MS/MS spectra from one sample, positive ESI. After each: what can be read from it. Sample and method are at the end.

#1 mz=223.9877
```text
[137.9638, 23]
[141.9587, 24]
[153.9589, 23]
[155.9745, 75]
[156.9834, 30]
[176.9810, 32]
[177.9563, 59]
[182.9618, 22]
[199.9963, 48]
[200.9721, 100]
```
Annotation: Reads as inorganic or metal-containing ion. Elutes at 3.0 min.

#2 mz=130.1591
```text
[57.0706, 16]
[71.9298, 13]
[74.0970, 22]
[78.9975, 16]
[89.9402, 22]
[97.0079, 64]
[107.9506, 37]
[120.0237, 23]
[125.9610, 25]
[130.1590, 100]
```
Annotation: Best ion formula, uncertain: C8H20N+. Much of the strong signal is not assigned to this ion. Elutes at 3.0 min.

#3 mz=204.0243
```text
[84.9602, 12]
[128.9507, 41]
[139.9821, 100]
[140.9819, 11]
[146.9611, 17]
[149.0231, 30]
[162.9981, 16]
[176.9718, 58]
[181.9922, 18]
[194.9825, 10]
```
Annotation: No confident match or formula. Elutes at 3.3 min.

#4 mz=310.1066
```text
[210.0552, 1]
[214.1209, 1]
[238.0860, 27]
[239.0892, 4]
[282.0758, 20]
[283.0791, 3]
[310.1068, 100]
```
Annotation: Best ion formula, uncertain: C18H16NO4+. Elutes at 3.0 min.
Peak assignments: 310.1068: precursor; 282.0758: C16H12NO4+ loss of C2H4; 238.0860: C15H12NO2+ loss of C3H4O2

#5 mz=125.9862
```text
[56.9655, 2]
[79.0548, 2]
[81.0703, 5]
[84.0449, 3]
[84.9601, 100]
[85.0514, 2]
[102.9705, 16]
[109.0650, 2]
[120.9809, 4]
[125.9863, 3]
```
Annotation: Reads as calcium adduct ion (CaC3H4NO2+). Elutes at 3.3 min.

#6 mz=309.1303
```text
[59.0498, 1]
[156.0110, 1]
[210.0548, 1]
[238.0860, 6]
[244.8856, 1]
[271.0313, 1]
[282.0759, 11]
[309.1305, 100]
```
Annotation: Best ion formula, uncertain: C14H22NaO6+. This ion alone may not settle the call. Elutes at 3.1 min.

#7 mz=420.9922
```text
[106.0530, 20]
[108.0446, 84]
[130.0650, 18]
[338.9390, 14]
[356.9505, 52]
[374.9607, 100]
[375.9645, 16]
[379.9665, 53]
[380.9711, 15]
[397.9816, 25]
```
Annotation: Low-mass fragments fit 130.0650 C9H8N+, 108.0446 C6H6NO+. Commonly read as 130.0650 (indole methylene), though other structures fit. Elutes at 3.5 min.

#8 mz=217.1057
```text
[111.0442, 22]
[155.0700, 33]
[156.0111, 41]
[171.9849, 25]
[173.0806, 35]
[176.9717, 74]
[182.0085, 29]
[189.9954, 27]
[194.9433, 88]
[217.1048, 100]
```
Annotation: Low-mass fragments fit 111.0442 C6H7O2+. Elutes at 3.2 min.

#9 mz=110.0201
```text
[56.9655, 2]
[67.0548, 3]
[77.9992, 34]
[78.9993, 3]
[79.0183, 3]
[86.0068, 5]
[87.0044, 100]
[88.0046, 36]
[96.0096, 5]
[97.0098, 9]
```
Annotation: Reads as magnesium adduct ion (MgC2H4N3O+). This scan alone may not settle the call. Elutes at 3.0 min.

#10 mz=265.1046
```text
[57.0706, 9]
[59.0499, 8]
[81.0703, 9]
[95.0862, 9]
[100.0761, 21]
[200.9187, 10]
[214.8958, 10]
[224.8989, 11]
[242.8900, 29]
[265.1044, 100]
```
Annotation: Ion C12H18NaO5+, likely [M+Na]+ of C12H18O5; structure open. Elutes at 3.0 min.

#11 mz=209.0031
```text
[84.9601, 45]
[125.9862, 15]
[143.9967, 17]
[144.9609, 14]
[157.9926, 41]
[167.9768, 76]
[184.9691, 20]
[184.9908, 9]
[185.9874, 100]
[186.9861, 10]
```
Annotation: Reads as inorganic or metal-containing ion. Elutes at 3.2 min.

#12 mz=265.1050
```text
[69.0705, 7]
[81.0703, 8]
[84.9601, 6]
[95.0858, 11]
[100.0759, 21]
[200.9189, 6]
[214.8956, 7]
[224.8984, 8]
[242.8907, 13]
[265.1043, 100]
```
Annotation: Ion C12H18NaO5+, likely [M+Na]+ of C12H18O5; structure open. Elutes at 3.4 min.

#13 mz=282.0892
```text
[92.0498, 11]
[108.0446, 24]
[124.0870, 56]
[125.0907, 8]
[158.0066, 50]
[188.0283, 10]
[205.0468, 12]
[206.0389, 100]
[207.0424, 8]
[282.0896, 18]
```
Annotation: Low-mass fragments fit 124.0870 C6H10N3+, 108.0446 C6H6NO+, 92.0498 C6H6N+. Elutes at 3.0 min.

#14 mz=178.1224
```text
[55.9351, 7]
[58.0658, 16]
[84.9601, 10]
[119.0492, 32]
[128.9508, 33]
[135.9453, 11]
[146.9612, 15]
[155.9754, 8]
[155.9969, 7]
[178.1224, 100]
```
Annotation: Composition C11H16NO+; not identified further. This scan alone may not settle the call. Elutes at 3.2 min.

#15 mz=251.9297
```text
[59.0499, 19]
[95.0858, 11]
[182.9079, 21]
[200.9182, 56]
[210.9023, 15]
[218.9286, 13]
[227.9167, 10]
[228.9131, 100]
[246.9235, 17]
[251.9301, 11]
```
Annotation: Reads as inorganic or metal-containing ion. Elutes at 3.0 min.

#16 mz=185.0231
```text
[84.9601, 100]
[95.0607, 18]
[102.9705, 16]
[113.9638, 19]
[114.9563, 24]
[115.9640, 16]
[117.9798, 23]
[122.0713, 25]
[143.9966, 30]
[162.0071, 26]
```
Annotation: Not annotated. Elutes at 3.1 min.

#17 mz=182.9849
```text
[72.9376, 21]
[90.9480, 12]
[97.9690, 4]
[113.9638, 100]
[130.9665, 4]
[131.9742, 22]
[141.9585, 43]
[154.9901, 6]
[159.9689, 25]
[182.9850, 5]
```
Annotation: Reads as inorganic or metal-containing ion. Elutes at 3.1 min.

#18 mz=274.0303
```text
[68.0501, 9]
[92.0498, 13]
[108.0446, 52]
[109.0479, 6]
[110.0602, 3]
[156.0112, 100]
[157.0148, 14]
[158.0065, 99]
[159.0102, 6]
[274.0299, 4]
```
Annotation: Low-mass fragments fit 92.0498 C6H6N+, 68.0501 C4H6N+. Elutes at 3.2 min.

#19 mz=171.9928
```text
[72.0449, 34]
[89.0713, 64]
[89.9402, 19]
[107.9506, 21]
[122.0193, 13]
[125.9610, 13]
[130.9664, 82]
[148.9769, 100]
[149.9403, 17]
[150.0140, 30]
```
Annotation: Reads as inorganic or metal-containing ion. Elutes at 3.2 min.

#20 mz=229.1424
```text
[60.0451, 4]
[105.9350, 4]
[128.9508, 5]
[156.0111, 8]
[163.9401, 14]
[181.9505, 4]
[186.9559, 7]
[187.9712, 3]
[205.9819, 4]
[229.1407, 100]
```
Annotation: Unknown. Elutes at 3.4 min.

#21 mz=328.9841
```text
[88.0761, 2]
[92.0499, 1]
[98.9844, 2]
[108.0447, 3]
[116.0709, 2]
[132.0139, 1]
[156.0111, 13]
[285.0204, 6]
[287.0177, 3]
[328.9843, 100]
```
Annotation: Low-mass fragments fit 116.0709 C5H10NO2+, 108.0447 C6H6NO+, 88.0761 C4H10NO+. Elutes at 3.5 min.

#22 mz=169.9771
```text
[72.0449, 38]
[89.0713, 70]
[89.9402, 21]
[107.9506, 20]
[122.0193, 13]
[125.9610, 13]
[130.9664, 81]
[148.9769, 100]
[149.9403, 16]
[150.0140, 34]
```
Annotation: Reads as inorganic or metal-containing ion. Elutes at 3.4 min.

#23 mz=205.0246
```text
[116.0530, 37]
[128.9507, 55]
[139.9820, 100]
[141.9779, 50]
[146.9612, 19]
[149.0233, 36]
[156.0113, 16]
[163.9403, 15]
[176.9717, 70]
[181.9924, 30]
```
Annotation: No annotation. Elutes at 3.2 min.

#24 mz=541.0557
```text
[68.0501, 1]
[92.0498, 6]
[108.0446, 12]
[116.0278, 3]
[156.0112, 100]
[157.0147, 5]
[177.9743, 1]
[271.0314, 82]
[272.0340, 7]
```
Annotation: Possibly a dimer of the ion at 271.0314. Low-mass fragments fit 108.0446 C6H6NO+, 92.0498 C6H6N+. Elutes at 3.1 min.

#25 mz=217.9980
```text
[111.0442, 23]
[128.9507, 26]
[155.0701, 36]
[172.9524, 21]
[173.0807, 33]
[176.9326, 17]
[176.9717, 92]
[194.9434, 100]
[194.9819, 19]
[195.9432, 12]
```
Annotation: Reads as inorganic or metal-containing ion. Elutes at 3.3 min.

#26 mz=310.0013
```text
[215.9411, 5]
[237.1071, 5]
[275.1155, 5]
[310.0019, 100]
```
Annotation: Composition C10H10ClN3NaO3S+; not identified further. This ion alone may not settle the call. Elutes at 3.5 min.

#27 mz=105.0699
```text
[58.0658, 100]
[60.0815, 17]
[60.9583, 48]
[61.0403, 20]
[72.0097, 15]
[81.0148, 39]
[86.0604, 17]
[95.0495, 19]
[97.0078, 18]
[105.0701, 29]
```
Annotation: Best ion formula, uncertain: C8H9+. The call may need more than this one scan. Much of the strong signal is not assigned to this ion. Elutes at 3.4 min.

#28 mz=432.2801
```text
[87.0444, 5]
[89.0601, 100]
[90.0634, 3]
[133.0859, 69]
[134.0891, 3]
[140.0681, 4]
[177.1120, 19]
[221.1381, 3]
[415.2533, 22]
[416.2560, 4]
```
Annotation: [M+NH4]+ of C18H38O10, probably Nonaethylene glycol, OCCOCCOCCOCCOCCOCCOCCOCCOCCO. Elutes at 3.2 min.
Candidates for C18H38O10 [M+NH4]+, with the chance of each: Nonaethylene glycol, OCCOCCOCCOCCOCCOCCOCCOCCOCCO (88%); none of these (12%)
Peak assignments: 415.2533: C18H39O10+ loss of NH3; 177.1120: C8H17O4+; 133.0859: C6H13O3+; 89.0601: C4H9O2+; 87.0444: C4H7O2+

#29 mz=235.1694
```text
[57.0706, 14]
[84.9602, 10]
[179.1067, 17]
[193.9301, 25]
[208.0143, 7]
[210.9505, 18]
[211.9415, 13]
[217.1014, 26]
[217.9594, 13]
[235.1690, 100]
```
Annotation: Ion C15H23O2+, likely [M+H]+ of C15H22O2; structure open. Elutes at 3.0 min.

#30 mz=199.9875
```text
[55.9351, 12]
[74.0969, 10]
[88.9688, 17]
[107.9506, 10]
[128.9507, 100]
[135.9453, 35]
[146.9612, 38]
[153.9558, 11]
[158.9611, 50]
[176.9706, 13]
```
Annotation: Reads as inorganic or metal-containing ion. Elutes at 3.1 min.

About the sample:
Mass spectrometer: Q Exactive
Preparation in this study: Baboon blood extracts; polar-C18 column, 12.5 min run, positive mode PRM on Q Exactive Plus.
Run type: standard
Method: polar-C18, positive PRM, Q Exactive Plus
Dataset: Massive UTEP BB Pos PRM 04192019
